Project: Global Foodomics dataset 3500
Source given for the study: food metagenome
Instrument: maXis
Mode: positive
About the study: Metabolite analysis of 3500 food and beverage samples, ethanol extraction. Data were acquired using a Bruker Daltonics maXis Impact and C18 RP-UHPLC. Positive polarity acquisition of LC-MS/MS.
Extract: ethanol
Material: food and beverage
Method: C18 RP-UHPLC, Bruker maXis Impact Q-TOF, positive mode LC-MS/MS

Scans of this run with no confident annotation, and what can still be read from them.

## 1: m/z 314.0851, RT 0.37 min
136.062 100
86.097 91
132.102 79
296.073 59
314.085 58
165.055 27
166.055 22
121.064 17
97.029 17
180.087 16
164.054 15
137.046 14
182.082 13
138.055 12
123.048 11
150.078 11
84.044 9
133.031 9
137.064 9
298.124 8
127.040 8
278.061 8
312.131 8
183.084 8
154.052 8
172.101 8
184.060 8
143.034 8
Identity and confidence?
The ion is C11H17NNaO8+. A better scan would help confirm this. Estimated probability 0.96.
Fragment ions: 314.085: precursor | 184.060: C8H10NO4+ | 182.082: C9H12NO3+ | 180.087: C6H14NO5+ | 165.055: C9H9O3+ | 143.034: C6H7O4+ | 138.055: C7H8NO2+ | 137.046: C7H7NO2+• | 132.102: C6H14NO2+ | 97.029: C5H5O2+ | 86.097: C5H12N+ | 84.044: C4H6NO+

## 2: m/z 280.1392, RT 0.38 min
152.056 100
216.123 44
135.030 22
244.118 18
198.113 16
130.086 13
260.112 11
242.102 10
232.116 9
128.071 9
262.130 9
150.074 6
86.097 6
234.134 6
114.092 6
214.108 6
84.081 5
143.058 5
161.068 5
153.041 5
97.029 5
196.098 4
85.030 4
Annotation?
C11H22NO7+; most likely C11H21NO7 as [M+H]+. No structure assigned. A better scan would help confirm this. Estimated probability 0.92.
Fragment ions: 244.118: C11H18NO5+ (2 H2O lost) | 234.134: C10H20NO5+ (CH2O2 lost) | 216.123: C10H18NO4+ (CH2O2 + H2O lost) | 214.108: C10H16NO4+ (CH6O3 lost) | 198.113: C10H16NO3+ (CH6O4 lost) | 196.098: C10H14NO3+ (CH8O4 lost) | 152.056: C4H10NO5+ | 130.086: C6H12NO2+ | 128.071: C6H10NO2+ | 114.092: C6H12NO+ | 97.029: C5H5O2+ | 86.097: C5H12N+ | 84.081: C5H10N+
Chance of each structure for C11H21NO7 [M+H]+: N-(1-Deoxy-1-fructosyl)valine, CC(C)C(NCC1(O)OC(CO)C(O)C1O)C(=O)O (0.07) | CC(C)C(NCC(=O)C(O)C(O)C(O)CO)C(=O)O (0.06) | N-(1-deoxy-fructopyranos-1-yl)-valine betaine, CC(C)C(NCC1(O)OCC(O)C(O)C1O)C(=O)O (0.05) | something else (0.82)

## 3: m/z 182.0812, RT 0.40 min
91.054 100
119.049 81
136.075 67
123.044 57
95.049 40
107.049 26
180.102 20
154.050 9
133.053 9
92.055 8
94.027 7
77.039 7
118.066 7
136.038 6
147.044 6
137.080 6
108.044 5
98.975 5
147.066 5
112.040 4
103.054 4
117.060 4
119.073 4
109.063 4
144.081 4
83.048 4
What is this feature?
[M+H]+ of C9H11NO3, probably Tyrosine, NC(Cc1ccc(O)cc1)C(=O)O. Likely class: Carboxylic acids and derivatives. Estimated probability 0.87.
Fragment ions: 154.050: C7H8NO3+ (C2H4 lost) | 147.044: C9H7O2+ (H2O + NH3 lost) | 136.075: C8H10NO+ tyrosine immonium | 123.044: C7H7O2+ (C2H5NO lost) | 119.049: C8H7O+ (CH5NO2 lost) | 118.066: C8H8N+ (CH2O2 + H2O lost) | 112.040: C5H6NO2+ (C4H6O lost) | 108.044: C6H6NO+ (C3H6O2 lost) | 107.049: C7H7O+ hydroxybenzyl | 103.054: C8H7+ (CH5NO3 lost) | 95.049: C6H7O+ (C3H5NO2 lost) | 91.054: C7H7+ benzyl/tropylium | 83.048: C5H7O+ (C4H5NO2 lost) | 77.039: C6H5+ phenyl
Chance of each structure for C9H11NO3 [M+H]+: Tyrosine, NC(Cc1ccc(O)cc1)C(=O)O (0.87) | something else (0.13)

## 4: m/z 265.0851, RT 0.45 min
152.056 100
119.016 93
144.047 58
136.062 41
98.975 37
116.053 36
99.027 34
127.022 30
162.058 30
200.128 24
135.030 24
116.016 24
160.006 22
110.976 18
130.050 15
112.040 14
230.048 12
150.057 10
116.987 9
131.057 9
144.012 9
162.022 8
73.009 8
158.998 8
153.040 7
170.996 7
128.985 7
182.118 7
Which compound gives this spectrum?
The ion is C9H17N2O5S+. Likely class: Carboxylic acids and derivatives. Estimated probability 0.99.
Fragment ions: 230.048: C9H12NO4S+ (H2O + NH3 lost) | 162.058: C6H12NO2S+ | 162.022: C5H8NO3S+ | 160.006: C5H6NO3S+ | 144.047: C6H10NOS+ | 144.012: C5H6NO2S+ | 130.050: C5H8NO3+ | 128.985: CH5O5S+ | 127.022: C6H7OS+ | 119.016: C4H7O2S+ | 116.053: C5H10NS+ | 116.016: C4H6NOS+ | 112.040: C5H6NO2+ | 110.976: CH3O4S+ | 99.027: C5H7S+ | 98.975: H3O4S+

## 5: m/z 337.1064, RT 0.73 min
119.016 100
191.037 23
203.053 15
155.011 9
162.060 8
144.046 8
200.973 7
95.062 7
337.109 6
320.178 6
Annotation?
Tentatively Glutamyl-S-(C4H7O2)-Cysteine, CC(CSCC(NC(=O)CCC(N)C(=O)O)C(=O)O)C(=O)O or a related isomer (C12H20N2O7S, [M+H]+). Likely class: Carboxylic acids and derivatives. Estimated probability 0.70.
Fragment ions: 337.109: precursor | 191.037: C7H11O4S+ | 155.011: C2H7N2O4S+ | 119.016: C4H7O2S+
Chance of each structure for C12H20N2O7S [M+H]+: Glutamyl-S-(C4H7O2)-Cysteine, CC(CSCC(NC(=O)CCC(N)C(=O)O)C(=O)O)C(=O)O (0.50) | CC(CSCC(NC(=O)C(N)CCC(=O)O)C(=O)O)C(=O)O (0.04) | something else (0.46)

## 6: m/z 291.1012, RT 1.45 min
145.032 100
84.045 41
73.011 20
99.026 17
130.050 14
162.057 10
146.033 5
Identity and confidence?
[M+H]+ of C11H18N2O5S; best candidate, uncertain: CC=CSCC(NC(=O)CCC(N)C(=O)O)C(=O)O. Estimated probability 0.64.
Fragment ions: 145.032: C6H9O2S+ | 130.050: C5H8NO3+ | 99.026: C5H7S+ | 84.045: C4H6NO+ | 73.011: C3H5S+
Chance of each structure for C11H18N2O5S [M+H]+: CC=CSCC(NC(=O)CCC(N)C(=O)O)C(=O)O (0.64) | something else (0.36)

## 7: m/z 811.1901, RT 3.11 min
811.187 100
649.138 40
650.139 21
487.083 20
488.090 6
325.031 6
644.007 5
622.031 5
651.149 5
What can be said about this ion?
C33H40NaO22+; most likely C33H40O22 as [M+Na]+. No structure assigned.

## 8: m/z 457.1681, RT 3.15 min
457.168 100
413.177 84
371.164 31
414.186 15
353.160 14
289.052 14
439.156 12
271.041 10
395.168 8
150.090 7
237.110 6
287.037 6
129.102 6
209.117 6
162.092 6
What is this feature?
C19H30NaO11+; most likely C19H30O11 as [M+Na]+. No structure assigned.

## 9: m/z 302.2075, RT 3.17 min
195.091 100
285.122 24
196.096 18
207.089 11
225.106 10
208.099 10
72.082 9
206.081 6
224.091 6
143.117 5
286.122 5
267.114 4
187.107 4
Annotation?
C14H28N3O4+; most likely C14H27N3O4 as [M+H]+. No structure assigned. Some main peaks are unassigned, so the spectrum may be mixed.

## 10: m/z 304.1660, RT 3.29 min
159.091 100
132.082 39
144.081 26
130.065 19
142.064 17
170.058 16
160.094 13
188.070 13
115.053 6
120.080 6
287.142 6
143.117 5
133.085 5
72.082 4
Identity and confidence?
[M+H]+ of C16H21N3O3; probably tryptophylvaline, CC(C)C(NC(=O)C(N)Cc1c[nH]c2ccccc12)C(=O)O or a near isomer. Likely class: Carboxylic acids and derivatives. Estimated probability 0.72.
Fragment ions: 188.070: C11H10NO2+ | 159.091: C10H11N2+ | 144.081: C10H10N+ | 143.117: C7H15N2O+ | 130.065: C9H8N+ | 120.080: C8H10N+
Chance of each structure for C16H21N3O3 [M+H]+: tryptophylvaline, CC(C)C(NC(=O)C(N)Cc1c[nH]c2ccccc12)C(=O)O (0.72) | something else (0.28)

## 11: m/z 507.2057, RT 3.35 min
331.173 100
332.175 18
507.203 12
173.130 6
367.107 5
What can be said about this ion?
Ion formula probably C20H36NaO13+. Estimated probability 0.71.
Fragment ions: 507.203: precursor | 331.173: C14H28NaO7+

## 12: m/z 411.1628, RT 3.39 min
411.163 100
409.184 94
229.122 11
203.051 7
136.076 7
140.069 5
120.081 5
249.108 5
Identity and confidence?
C18H28NaO9+; most likely C18H28O9 as [M+Na]+. No structure assigned.

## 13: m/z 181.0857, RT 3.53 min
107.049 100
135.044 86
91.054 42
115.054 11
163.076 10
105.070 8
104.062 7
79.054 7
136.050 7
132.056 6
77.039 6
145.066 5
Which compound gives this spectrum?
[M+H]+ of C10H12O3; best candidate, uncertain: 4-(3-hydroxypropyl)benzoic acid, O=C(O)c1ccc(CCCO)cc1. Estimated probability 0.50.
Fragment ions: 163.076: C10H11O2+ (H2O lost) | 135.044: C8H7O2+ (C2H6O lost) | 115.054: C9H7+ (CH6O3 lost) | 107.049: C7H7O+ (C3H6O2 lost) | 105.070: C8H9+ (C2H4O3 lost) | 91.054: C7H7+ (C3H6O3 lost) | 79.054: C6H7+ | 77.039: C6H5+
Chance of each structure for C10H12O3 [M+H]+: 4-(3-hydroxypropyl)benzoic acid, O=C(O)c1ccc(CCCO)cc1 (0.50) | something else (0.50)

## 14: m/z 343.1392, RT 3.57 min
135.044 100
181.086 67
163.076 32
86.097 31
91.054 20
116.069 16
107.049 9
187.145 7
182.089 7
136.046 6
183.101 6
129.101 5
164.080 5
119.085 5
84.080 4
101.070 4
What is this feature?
Precursor loses C6H10O5 to 181.086, C6H12O6 to 163.076. Small ions: 107.049 C7H7O+, 91.054 C7H7+, 86.097 C5H12N+. No confident formula. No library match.

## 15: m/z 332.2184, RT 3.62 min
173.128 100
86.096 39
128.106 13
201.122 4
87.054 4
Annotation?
Tentatively Ser-Ile-Leu, CCC(C)C(NC(=O)C(N)CO)C(=O)NC(CC(C)C)C(=O)O or a related isomer (C15H29N3O5, [M+H]+). Likely class: Carboxylic acids and derivatives. Estimated probability 0.51.
Fragment ions: 173.128: C8H17N2O2+ | 128.106: C7H14NO+ | 87.054: C3H7N2O+ | 86.096: C5H12N+
Chance of each structure for C15H29N3O5 [M+H]+: Ser-Ile-Ile, CCC(C)C(NC(=O)C(NC(=O)C(N)CO)C(C)CC)C(=O)O (0.16) | Ser-Ile-Leu, CCC(C)C(NC(=O)C(N)CO)C(=O)NC(CC(C)C)C(=O)O (0.10) | Ser-Leu-Leu, CC(C)CC(NC(=O)C(CC(C)C)NC(=O)C(N)CO)C(=O)O (0.04) | Ser-Leu-Ile, CCC(C)C(NC(=O)C(CC(C)C)NC(=O)C(N)CO)C(=O)O (0.04) | something else (0.66)

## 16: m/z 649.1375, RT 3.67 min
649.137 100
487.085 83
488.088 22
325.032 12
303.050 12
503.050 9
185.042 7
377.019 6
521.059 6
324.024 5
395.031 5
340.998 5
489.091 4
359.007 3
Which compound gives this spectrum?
Tentatively q-Gal-glu, O=c1c(OC2OC(CO)C(O)C(O)C2O)c(-c2ccc(O)c(O)c2)oc2cc(OC3OC(CO)C(O)C(O)C3O)cc(O)c12 or a related isomer (C27H30O17, [M+Na]+). Estimated probability 0.52.
Fragment ions: 649.137: precursor | 487.085: C21H20NaO12+ | 395.031: C9H15O17+ | 359.007: C7H12NaO15+ | 340.998: C9H9O14+ | 325.032: C15H10NaO7+ | 303.050: C15H11O7+ | 185.042: C6H10NaO5+
Chance of each structure for C27H30O17 [M+Na]+: q-Gal-glu, O=c1c(OC2OC(CO)C(O)C(O)C2O)c(-c2ccc(O)c(O)c2)oc2cc(OC3OC(CO)C(O)C(O)C3O)cc(O)c12 (0.10) | something else (0.90)

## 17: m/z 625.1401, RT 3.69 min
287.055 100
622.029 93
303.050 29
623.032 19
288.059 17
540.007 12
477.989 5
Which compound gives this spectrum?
C27H29O17+; most likely C27H28O17 as [M+H]+. No structure assigned.

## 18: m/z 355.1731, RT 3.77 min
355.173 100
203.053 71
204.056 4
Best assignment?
Ion formula probably C16H28NaO7+. Estimated probability 0.76.
Fragment ions: 355.173: precursor | 203.053: C6H12NaO6+
Chance of each structure for C16H28O7 [M+Na]+: p-Menth-1-ene-4,6-diol 4-glucoside, CC1=CCC(OC2OC(CO)C(O)C(O)C2O)(C(C)C)CC1O (0.04) | CC(C)C1(OC2OC(CO)C(O)C(O)C2O)CC=C(CO)CC1 (0.04) | 6Z-8-Hydroxygeraniol 8-O-glucoside, CC(=CCCC(C)=CCOC1OC(CO)C(O)C(O)C1O)CO (0.03) | something else (0.89)

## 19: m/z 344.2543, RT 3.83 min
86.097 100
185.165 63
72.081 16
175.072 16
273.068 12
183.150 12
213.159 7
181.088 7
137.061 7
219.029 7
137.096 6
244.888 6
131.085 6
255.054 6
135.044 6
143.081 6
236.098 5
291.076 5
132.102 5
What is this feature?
Tentatively Val-Leu-Ile, CCC(C)C(NC(=O)C(CC(C)C)NC(=O)C(N)C(C)C)C(=O)O or a related isomer (C17H33N3O4, [M+H]+). Likely class: Polypeptides. Estimated probability 0.51.
Fragment ions: 213.159: C11H21N2O2+ | 185.165: C10H21N2O+ | 183.150: C10H19N2O+ | 143.081: C6H11N2O2+ | 137.096: C9H13O+ | 135.044: C8H7O2+ | 132.102: C6H14NO2+ | 131.085: C10H11+ | 86.097: C5H12N+ | 72.081: C4H10N+
Chance of each structure for C17H33N3O4 [M+H]+: Val-Ile-Ile, CCC(C)C(NC(=O)C(NC(=O)C(N)C(C)C)C(C)CC)C(=O)O (0.06) | Val-Ile-Leu, CCC(C)C(NC(=O)C(N)C(C)C)C(=O)NC(CC(C)C)C(=O)O (0.04) | Val-Leu-Ile, CCC(C)C(NC(=O)C(CC(C)C)NC(=O)C(N)C(C)C)C(=O)O (0.03) | something else (0.87)
